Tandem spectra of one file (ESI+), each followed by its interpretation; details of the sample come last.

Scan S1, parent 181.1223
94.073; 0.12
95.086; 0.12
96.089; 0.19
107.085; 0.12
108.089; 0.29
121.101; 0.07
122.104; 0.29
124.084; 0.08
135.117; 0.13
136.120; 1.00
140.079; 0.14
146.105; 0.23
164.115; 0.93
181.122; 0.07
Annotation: Likely formula C11H16O2 ([M+H]+, ion C11H17O2+). Some main peaks are unassigned, so the spectrum may be mixed. Observed at 7.4 min.

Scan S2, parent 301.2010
60.044; 0.31
88.076; 0.11
95.086; 0.17 C7H11+
97.065; 0.13 C6H9O+
99.044; 0.14 C5H7O2+
113.060; 0.11 C6H9O2+ (loss of C10H20O3)
123.080; 0.17
202.078; 0.19
225.185; 0.15 C14H25O2+ (loss of C2H4O3)
235.169; 0.26 C15H23O2+ (loss of CH6O3)
238.152; 0.10
253.180; 1.00 C15H25O3+ (loss of CH4O2)
256.162; 0.23
284.295; 0.44
Annotation: Tentative composition C16H29O5+. (p = 0.54). Observed at 9.3 min.

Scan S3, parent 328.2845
69.070; 0.03
81.070; 0.03
95.086; 0.04
98.096; 0.03
99.080; 0.05 C6H11O+
123.080; 0.04
135.117; 0.04
140.107; 0.31 C8H14NO+ (loss of C11H24O2)
141.091; 0.04
158.118; 1.00 C8H16NO2+ (loss of C11H22O)
172.133; 0.10 C9H18NO2+ (loss of C10H20O)
176.128; 0.54 C8H18NO3+ (loss of C11H20)
202.078; 0.09
310.238; 0.13
Annotation: Likely formula C19H37NO3 ([M+H]+, ion C19H38NO3+). (p = 0.83). Observed at 8.3 min.

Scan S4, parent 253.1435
109.101; 0.38 C8H13+ (loss of C6H8O4)
113.060; 0.28 C6H9O2+ (loss of C8H12O2)
123.044; 0.35 C7H7O2+ (loss of C7H14O2)
135.080; 0.24 C9H11O+ (loss of C5H10O3)
139.075; 0.52 C8H11O2+ (loss of C6H10O2)
175.112; 0.25 C12H15O+ (loss of C2H6O3)
193.122; 0.43 C12H17O2+ (loss of C2H4O2)
198.081; 1.00
207.138; 0.31 C13H19O2+ (loss of CH2O2)
217.122; 0.43 C14H17O2+ (loss of 2 H2O)
217.159; 0.29
221.117; 0.53 C13H17O3+ (loss of CH4O)
235.133; 0.54 C14H19O3+ (loss of H2O)
253.143; 0.61 C14H21O4+ (precursor)
Annotation: Likely formula C14H20O4 ([M+H]+, ion C14H21O4+). (p = 0.71). Observed at 7.3 min.

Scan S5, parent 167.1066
57.034; 0.04 C3H5O+ (loss of C7H10O)
81.070; 0.04 C6H9+ (loss of C4H6O2)
84.960; 0.22
93.070; 0.06 C7H9+ (loss of C3H6O2)
107.085; 0.09 C8H11+ (loss of C2H4O2)
109.065; 0.04 C7H9O+ (loss of C3H6O)
121.065; 0.04 C8H9O+ (loss of C2H6O)
121.101; 0.11
123.117; 0.04 C9H15+ (loss of CO2)
125.060; 0.04 C7H9O2+ (loss of C3H6)
125.986; 0.04
139.112; 0.04 C9H15O+ (loss of CO)
149.096; 0.06 C10H13O+ (loss of H2O)
167.107; 1.00 C10H15O2+ (precursor)
Annotation: Ion formula C10H15O2+; adduct and structure open. (p = 1.00). Observed at 7.5 min.

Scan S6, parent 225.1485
95.085; 0.03 C7H11+ (loss of C6H10O3)
100.112; 0.09
105.070; 0.03 C8H9+ (loss of C5H12O3)
109.101; 0.07 C8H13+ (loss of C5H8O3)
133.101; 0.03 C10H13+ (loss of C3H8O3)
137.096; 0.03 C9H13O+ (loss of C4H8O2)
147.117; 0.16 C11H15+ (loss of C2H6O3)
165.091; 0.07 C10H13O2+ (loss of C3H8O)
165.127; 0.07 C11H17O+ (loss of C2H4O2)
175.112; 0.06 C12H15O+ (loss of CH6O2)
193.122; 0.12 C12H17O2+ (loss of CH4O)
202.078; 0.04
207.138; 0.04 C13H19O2+ (loss of H2O)
225.148; 1.00 C13H21O3+ (precursor)
Annotation: Likely formula C13H20O3 ([M+H]+, ion C13H21O3+). (p = 0.75). Observed at 8.0 min.

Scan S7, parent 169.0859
43.018; 0.15 C2H3O+ (loss of C7H10O2)
57.034; 0.08 C3H5O+ (loss of C6H8O2)
67.054; 0.21 C5H7+ (loss of C4H6O3)
81.070; 0.80 C6H9+ (loss of C3H4O3)
95.085; 0.11 C7H11+ (loss of C2H2O3)
109.065; 1.00 C7H9O+ (loss of C2H4O2)
109.101; 0.13
111.044; 0.17 C6H7O2+ (loss of C3H6O)
123.080; 0.41
123.117; 0.69
127.075; 0.11 C7H11O2+ (loss of C2H2O)
141.091; 0.06 C8H13O2+ (loss of CO)
151.112; 0.11
169.086; 0.27 C9H13O3+ (precursor)
Annotation: Likely formula C9H12O3 ([M+H]+, ion C9H13O3+). (p = 0.76). Observed at 8.3 min.

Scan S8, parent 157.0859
43.018; 0.45 C2H3O+ (loss of C6H10O2)
55.054; 0.37 C4H7+ (loss of C4H6O3)
69.070; 0.62 C5H9+ (loss of C3H4O3)
83.086; 0.37 C6H11+ (loss of C2H2O3)
97.065; 1.00 C6H9O+ (loss of C2H4O2)
97.101; 0.75
99.044; 0.36 C5H7O2+ (loss of C3H6O)
111.080; 0.34 C7H11O+ (loss of CH2O2)
125.096; 0.27
129.070; 0.26
139.075; 0.26 C8H11O2+ (loss of H2O)
139.112; 0.29
142.078; 0.65
157.086; 0.25 C8H13O3+ (precursor)
Annotation: Likely formula C8H12O3 ([M+H]+, ion C8H13O3+). (p = 0.72). Observed at 9.2 min.

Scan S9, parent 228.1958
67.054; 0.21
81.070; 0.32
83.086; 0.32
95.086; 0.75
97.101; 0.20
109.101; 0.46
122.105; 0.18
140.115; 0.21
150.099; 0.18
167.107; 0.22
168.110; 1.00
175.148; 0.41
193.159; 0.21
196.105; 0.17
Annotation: Precursor loses H2O + NH3 to 193.159. Small ions: 109.101 C8H13+, 97.101 C7H13+, 95.086 C7H11+, 83.086 C6H11+, 81.070 C6H9+, 67.054 C5H7+. Observed at 7.7 min.

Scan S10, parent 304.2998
58.065; 0.10 C3H8N+
91.054; 0.34 C7H7+
202.078; 0.02
212.237; 0.23 C14H30N+ (loss of C7H8)
304.300; 1.00 C21H38N+ (precursor)
Annotation: Likely Benzododecinium, CCCCCCCCCCCC[N+](C)(C)Cc1ccccc1 or a close isomer (C21H38N, [M]+). (p = 0.82). Observed at 9.4 min.
Ranked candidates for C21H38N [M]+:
- 0.82 Benzododecinium, CCCCCCCCCCCC[N+](C)(C)Cc1ccccc1
- 0.18 something else

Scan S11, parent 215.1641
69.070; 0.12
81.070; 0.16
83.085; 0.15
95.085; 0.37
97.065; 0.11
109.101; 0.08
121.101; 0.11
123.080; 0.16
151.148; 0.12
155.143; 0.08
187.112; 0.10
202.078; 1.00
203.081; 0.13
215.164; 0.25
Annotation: Likely formula C12H22O3 ([M+H]+, ion C12H23O3+). Observed at 9.3 min.

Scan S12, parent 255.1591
95.085; 0.73 C7H11+ (loss of C7H12O4)
107.085; 0.62 C8H11+ (loss of C6H12O4)
109.101; 0.55 C8H13+ (loss of C6H10O4)
111.044; 1.00 C6H7O2+ (loss of C8H16O2)
121.101; 0.80
123.080; 0.61
135.080; 0.50 C9H11O+ (loss of C5H12O3)
177.127; 0.58 C12H17O+ (loss of C2H6O3)
195.102; 0.66 C11H15O3+ (loss of C3H8O)
195.138; 0.64 C12H19O2+ (loss of C2H4O2)
202.078; 0.88
205.122; 0.50 C13H17O2+ (loss of CH6O2)
237.148; 0.77 C14H21O3+ (loss of H2O)
255.159; 0.58 C14H23O4+ (precursor)
Annotation: Likely formula C14H22O4 ([M+H]+, ion C14H23O4+). (p = 0.86). Observed at 8.2 min.

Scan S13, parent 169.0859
43.018; 0.16 C2H3O+ (loss of C7H10O2)
57.034; 0.17 C3H5O+ (loss of C6H8O2)
67.054; 0.16 C5H7+ (loss of C4H6O3)
81.070; 0.74 C6H9+ (loss of C3H4O3)
83.086; 0.06 C6H11+ (loss of C3H2O3)
95.086; 0.10 C7H11+ (loss of C2H2O3)
109.065; 1.00 C7H9O+ (loss of C2H4O2)
109.101; 0.11
111.044; 0.16 C6H7O2+ (loss of C3H6O)
123.080; 0.40
123.117; 0.62
127.075; 0.10 C7H11O2+ (loss of C2H2O)
151.112; 0.09
169.086; 0.27 C9H13O3+ (precursor)
Annotation: Likely formula C9H12O3 ([M+H]+, ion C9H13O3+). (p = 0.75). Observed at 8.2 min.

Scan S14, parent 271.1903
95.085; 0.07 C7H11+ (loss of C8H16O4)
119.085; 0.12 C9H11+ (loss of C6H16O4)
123.080; 0.10
133.101; 0.10 C10H13+ (loss of C5H14O4)
165.091; 0.08
175.148; 0.40 C13H19+ (loss of C2H8O4)
185.132; 0.06 C14H17+ (loss of CH10O4)
193.159; 0.25 C13H21O+ (loss of C2H6O3)
202.078; 0.11
203.143; 0.18 C14H19O+ (loss of CH8O3)
221.154; 1.00 C14H21O2+ (loss of CH6O2)
239.164; 0.15 C14H23O3+ (loss of CH4O)
253.180; 0.19 C15H25O3+ (loss of H2O)
257.175; 0.08 C14H25O4+ (loss of CH2)
Annotation: Tentatively the lipid FA 14:2;O2 methyl ester (C15H26O4, [M+H]+). (p = 0.53). Observed at 9.2 min.

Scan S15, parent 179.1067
43.018; 0.15 C2H3O+ (loss of C9H12O)
95.086; 0.14 C7H11+ (loss of C4H4O2)
105.070; 0.19 C8H9+ (loss of C3H6O2)
109.101; 0.11 C8H13+ (loss of C3H2O2)
119.085; 0.22 C9H11+ (loss of C2H4O2)
121.101; 0.13
123.080; 0.22
133.101; 0.59 C10H13+ (loss of CH2O2)
137.096; 0.51 C9H13O+ (loss of C2H2O)
150.027; 0.15
151.027; 0.44
151.112; 0.18 C10H15O+ (loss of CO)
161.096; 0.28 C11H13O+ (loss of H2O)
179.107; 1.00 C11H15O2+ (precursor)
Annotation: Likely formula C11H14O2 ([M+H]+, ion C11H15O2+). (p = 0.79). Observed at 8.4 min.
Ranked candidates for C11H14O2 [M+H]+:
- 0.16 3-acetyl-2,4,4-trimethylcyclohexa-2,5-dien-1-one, CC(=O)C1=C(C)C(=O)C=CC1(C)C
- 0.10 2,6-dimethyl-6-(2-oxopropyl)cyclohexa-2,4-dien-1-one, CC(=O)CC1(C)C=CC=C(C)C1=O
- 0.07 5-acetyl-4,6,6-trimethylcyclohexa-2,4-dien-1-one, CC(=O)C1=C(C)C=CC(=O)C1(C)C
- 0.67 something else

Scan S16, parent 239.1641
81.070; 0.18 C6H9+ (loss of C8H14O3)
95.049; 0.79 C6H7O+ (loss of C8H16O2)
95.086; 0.26 C7H11+ (loss of C7H12O3)
97.065; 0.18 C6H9O+ (loss of C8H14O2)
109.065; 0.21 C7H9O+ (loss of C7H14O2)
119.086; 0.22 C9H11+ (loss of C5H12O3)
121.101; 0.20
123.080; 0.32
147.117; 0.18 C11H15+ (loss of C3H8O3)
165.091; 0.17 C10H13O2+ (loss of C4H10O)
179.107; 0.44 C11H15O2+ (loss of C3H8O)
207.102; 1.00
207.138; 0.71 C13H19O2+ (loss of CH4O)
239.164; 0.24 C14H23O3+ (precursor)
Annotation: Likely formula C14H22O3 ([M+H]+, ion C14H23O3+). (p = 0.87). Observed at 8.0 min.

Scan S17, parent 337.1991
95.085; 0.03 C7H11+
107.085; 0.03 C8H11+
109.101; 0.05 C8H13+
111.044; 0.06 C6H7O2+
121.101; 0.03
123.080; 0.03
163.112; 0.04 C11H15O+ (loss of C6H15NaO4)
181.122; 0.06 C11H17O2+ (loss of C6H13NaO3)
191.107; 0.03
202.078; 0.12
227.128; 0.04 C12H19O4+ (loss of C5H11NaO)
287.164; 0.03
305.175; 0.10
337.199; 1.00 C17H30NaO5+ (precursor)
Annotation: Likely formula C17H30O5 ([M+Na]+, ion C17H30NaO5+). This ion alone may not settle the call. (p = 0.79). Observed at 9.5 min.

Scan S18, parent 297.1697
95.049; 0.48 C6H7O+
107.049; 0.32 C7H7O+ (loss of C9H18O4)
135.044; 0.25 C8H7O2+ (loss of C8H18O3)
149.096; 0.45 C10H13O+ (loss of C6H12O4)
163.112; 0.17 C11H15O+ (loss of C5H10O4)
167.070; 0.62 C9H11O3+ (loss of C7H14O2)
187.112; 0.16 C13H15O+ (loss of C3H10O4)
191.107; 1.00 C12H15O2+ (loss of C4H10O3)
202.078; 0.33
205.122; 0.32 C13H17O2+ (loss of C3H8O3)
223.133; 0.80 C13H19O3+ (loss of C3H6O2)
233.117; 0.94 C14H17O3+ (loss of C2H8O2)
247.133; 0.16 C15H19O3+ (loss of CH6O2)
265.143; 0.84 C15H21O4+ (loss of CH4O)
Annotation: Likely formula C16H24O5 ([M+H]+, ion C16H25O5+). (p = 0.89). Observed at 7.9 min.

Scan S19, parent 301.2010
81.070; 0.07 C6H9+
83.049; 0.05 C5H7O+
95.086; 0.09 C7H11+
111.044; 0.27 C6H7O2+ (loss of C10H22O3)
121.101; 0.06
163.148; 0.11 C12H19+ (loss of C4H10O5)
173.132; 0.06 C13H17+ (loss of C3H12O5)
181.159; 0.48 C12H21O+ (loss of C4H8O4)
191.143; 0.06 C13H19O+ (loss of C3H10O4)
202.078; 0.18
209.154; 0.17 C13H21O2+ (loss of C3H8O3)
219.138; 0.08 C14H19O2+ (loss of C2H10O3)
237.148; 0.55 C14H21O3+ (loss of C2H8O2)
255.159; 1.00 C14H23O4+ (loss of C2H6O)
Annotation: Likely formula C16H28O5 ([M+H]+, ion C16H29O5+). (p = 0.88). Observed at 9.5 min.

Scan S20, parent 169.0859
43.018; 0.60 C2H3O+ (loss of C7H10O2)
55.054; 0.18 C4H7+ (loss of C5H6O3)
59.049; 0.15 C3H7O+ (loss of C6H6O2)
67.054; 0.24 C5H7+ (loss of C4H6O3)
71.049; 0.22 C4H7O+ (loss of C5H6O2)
81.070; 1.00 C6H9+ (loss of C3H4O3)
83.086; 0.41 C6H11+ (loss of C3H2O3)
93.070; 0.24 C7H9+ (loss of C2H4O3)
105.070; 0.11 C8H9+ (loss of CH2O2 + H2O)
109.065; 0.16 C7H9O+ (loss of C2H4O2)
109.101; 0.09
111.080; 0.10 C7H11O+ (loss of C2H2O2)
123.117; 0.77
133.101; 0.20
Annotation: Likely formula C9H12O3 ([M+H]+, ion C9H13O3+). (p = 0.73). Observed at 8.0 min.

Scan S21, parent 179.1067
43.018; 0.19 C2H3O+ (loss of C9H12O)
81.070; 0.15 C6H9+ (loss of C5H6O2)
95.085; 0.36 C7H11+ (loss of C4H4O2)
105.070; 0.11 C8H9+ (loss of C3H6O2)
107.085; 0.11 C8H11+ (loss of C3H4O2)
109.101; 0.14 C8H13+ (loss of C3H2O2)
119.085; 0.27 C9H11+ (loss of C2H4O2)
121.101; 0.22
123.080; 0.12
133.101; 0.24 C10H13+ (loss of CH2O2)
137.096; 0.72 C9H13O+ (loss of C2H2O)
161.096; 0.19 C11H13O+ (loss of H2O)
161.133; 0.30
179.107; 1.00 C11H15O2+ (precursor)
Annotation: Likely formula C11H14O2 ([M+H]+, ion C11H15O2+). (p = 0.81). Observed at 9.4 min.
Ranked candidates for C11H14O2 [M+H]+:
- 0.16 3-acetyl-2,4,4-trimethylcyclohexa-2,5-dien-1-one, CC(=O)C1=C(C)C(=O)C=CC1(C)C
- 0.10 2,6-dimethyl-6-(2-oxopropyl)cyclohexa-2,4-dien-1-one, CC(=O)CC1(C)C=CC=C(C)C1=O
- 0.07 5-acetyl-4,6,6-trimethylcyclohexa-2,4-dien-1-one, CC(=O)C1=C(C)C=CC(=O)C1(C)C
- 0.67 something else

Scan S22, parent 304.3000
58.065; 0.10 C3H8N+
91.054; 0.32 C7H7+
99.080; 0.01
113.060; 0.01
127.075; 0.01
199.169; 0.01
202.078; 0.05
212.237; 0.22 C14H30N+ (loss of C7H8)
272.201; 0.01
304.300; 1.00 C21H38N+ (precursor)
Annotation: Likely Benzododecinium, CCCCCCCCCCCC[N+](C)(C)Cc1ccccc1 or a close isomer (C21H38N, [M]+). (p = 0.81). Observed at 9.5 min.
Ranked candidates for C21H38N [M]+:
- 0.81 Benzododecinium, CCCCCCCCCCCC[N+](C)(C)Cc1ccccc1
- 0.19 something else

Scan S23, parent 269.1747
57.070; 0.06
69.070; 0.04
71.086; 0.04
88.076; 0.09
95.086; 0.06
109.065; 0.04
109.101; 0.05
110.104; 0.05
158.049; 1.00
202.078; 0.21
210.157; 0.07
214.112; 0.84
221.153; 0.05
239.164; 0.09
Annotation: Ion formula C15H25O4+; adduct and structure open. A better scan would help confirm this. Some main peaks are unassigned, so the spectrum may be mixed. Observed at 8.8 min.

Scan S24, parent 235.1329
119.085; 0.26 C9H11+ (loss of C5H8O3)
133.101; 0.31 C10H13+ (loss of C4H6O3)
147.080; 0.20 C10H11O+ (loss of C4H8O2)
147.117; 0.27 C11H15+ (loss of C3H4O3)
161.060; 0.45 C10H9O2+ (loss of C4H10O)
161.096; 0.26 C11H13O+ (loss of C3H6O2)
175.075; 0.44 C11H11O2+ (loss of C3H8O)
175.112; 0.57 C12H15O+ (loss of C2H4O2)
189.127; 0.27 C13H17O+ (loss of CH2O2)
202.078; 0.24
203.070; 0.67
203.107; 0.23 C13H15O2+ (loss of CH4O)
217.122; 0.29 C14H17O2+ (loss of H2O)
235.133; 1.00 C14H19O3+ (precursor)
Annotation: Ion formula C14H19O3+; adduct and structure open. (p = 1.00). Observed at 7.3 min.

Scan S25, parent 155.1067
43.018; 0.32 C2H3O+ (loss of C7H12O)
67.054; 0.26 C5H7+ (loss of C4H8O2)
72.937; 0.14
81.070; 0.19 C6H9+ (loss of C3H6O2)
95.049; 0.21 C6H7O+ (loss of C3H8O)
95.086; 1.00 C7H11+ (loss of C2H4O2)
97.065; 0.36 C6H9O+ (loss of C3H6O)
109.065; 0.31 C7H9O+ (loss of C2H6O)
109.101; 0.81 C8H13+ (loss of CH2O2)
113.096; 0.13 C7H13O+ (loss of C2H2O)
113.964; 0.55
131.974; 0.18
137.096; 0.49 C9H13O+ (loss of H2O)
155.107; 0.45 C9H15O2+ (precursor)
Annotation: Likely formula C9H14O2 ([M+H]+, ion C9H15O2+). (p = 0.83). Observed at 9.3 min.

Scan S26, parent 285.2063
69.070; 0.52 C5H9+
81.070; 0.53 C6H9+
83.086; 0.43 C6H11+
95.086; 0.68 C7H11+ (loss of C9H18O4)
97.065; 0.44 C6H9O+ (loss of C10H20O3)
109.101; 0.49 C8H13+ (loss of C8H16O4)
119.086; 0.40 C9H11+ (loss of C7H18O4)
121.101; 0.46
123.080; 0.46
133.101; 0.40 C10H13+ (loss of C6H16O4)
217.195; 0.43
221.154; 0.89 C14H21O2+ (loss of C2H8O2)
229.086; 0.75
253.180; 1.00 C15H25O3+ (loss of CH4O)
Annotation: Likely formula C16H28O4 ([M+H]+, ion C16H29O4+). (p = 0.83). Observed at 8.9 min.

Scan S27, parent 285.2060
69.070; 0.46 C5H9+
81.070; 0.56 C6H9+
83.086; 0.42 C6H11+
95.085; 0.65 C7H11+ (loss of C9H18O4)
97.065; 0.42 C6H9O+ (loss of C10H20O3)
109.101; 0.44 C8H13+ (loss of C8H16O4)
119.085; 0.39 C9H11+ (loss of C7H18O4)
121.101; 0.45
123.080; 0.52
133.101; 0.40 C10H13+ (loss of C6H16O4)
221.154; 0.36 C14H21O2+ (loss of C2H8O2)
225.185; 0.45 C14H25O2+ (loss of C2H4O2)
235.169; 0.70 C15H23O2+ (loss of CH6O2)
253.180; 1.00 C15H25O3+ (loss of CH4O)
Annotation: Likely formula C16H28O4 ([M+H]+, ion C16H29O4+). (p = 0.84). Observed at 9.2 min.

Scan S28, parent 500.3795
57.034; 0.08 C3H5O+
59.049; 1.00 C3H7O+
73.065; 0.08 C4H9O+
97.065; 0.11 C6H9O+
99.044; 0.07 C5H7O2+
115.075; 0.07 C6H11O2+
117.091; 0.40 C6H13O2+
131.070; 0.12 C6H11O3+
175.133; 0.13 C9H19O3+
202.078; 0.19
233.175; 0.06 C12H25O4+
433.186; 0.06
451.160; 0.08
465.211; 0.06
Annotation: Likely PPG (8), CC(O)COC(C)COC(C)COC(C)COC(C)COC(C)COC(C)COC(C)CO (C24H50O9, [M+NH4]+). (p = 0.83). Observed at 7.3 min.
Ranked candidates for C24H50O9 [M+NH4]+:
- 0.83 PPG (8), CC(O)COC(C)COC(C)COC(C)COC(C)COC(C)COC(C)COC(C)CO
- 0.17 something else

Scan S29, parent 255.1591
69.070; 0.20 C5H9+ (loss of C9H14O4)
95.086; 0.26 C7H11+ (loss of C7H12O4)
107.085; 0.30 C8H11+ (loss of C6H12O4)
109.101; 0.52 C8H13+ (loss of C6H10O4)
121.101; 0.32
135.117; 0.24 C10H15+ (loss of C4H8O4)
137.096; 0.20 C9H13O+ (loss of C5H10O3)
161.132; 0.22 C12H17+ (loss of C2H6O4)
177.127; 0.30 C12H17O+ (loss of C2H6O3)
177.164; 0.29 C13H21+ (loss of CH2O4)
179.143; 0.32 C12H19O+ (loss of C2H4O3)
191.179; 0.71
219.174; 0.46
237.185; 1.00
Annotation: Likely formula C14H22O4 ([M+H]+, ion C14H23O4+). (p = 0.73). Observed at 8.6 min.

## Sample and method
Source given for the study: environmental samples
Extract: PPL solid-phase extraction
Method: laboratory 19
Material: algae extract 15% in marine DOM
Data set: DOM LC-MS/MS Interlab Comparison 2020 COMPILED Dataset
